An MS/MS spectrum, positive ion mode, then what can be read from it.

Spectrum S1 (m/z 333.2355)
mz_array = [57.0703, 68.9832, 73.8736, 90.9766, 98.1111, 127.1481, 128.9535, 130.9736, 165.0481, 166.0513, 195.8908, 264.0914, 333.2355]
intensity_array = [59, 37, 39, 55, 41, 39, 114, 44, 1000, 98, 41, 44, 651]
ann = ["C4H9+", "", "", "", "", "", "", "", "C8H9N2S+", "", "", "", "C20H33N2S+ precursor"]
Assignment: Best ion formula, uncertain: C20H33N2S+. (p = 0.62). Eluted at 346 s.
Possible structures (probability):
  0.19 2-dodecylsulfanyl-6-methyl-1H-benzimidazole, CCCCCCCCCCCCSc1nc2ccc(C)cc2[nH]1 as [M+H]+
  0.12 2-dodecylsulfanyl-1-methylbenzimidazole, CCCCCCCCCCCCSc1nc2ccccc2n1C as [M+H]+
  0.05 CCCCCCCCCCCC[n+]1c(N)sc2cc(C)ccc21 as [M]+ (in silico)
  0.64 none of these

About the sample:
Organism: Mus sp.
Mass spectrometer: Q Exactive
Material: small intestine lumen contents
Project: Mice GI lumen contents
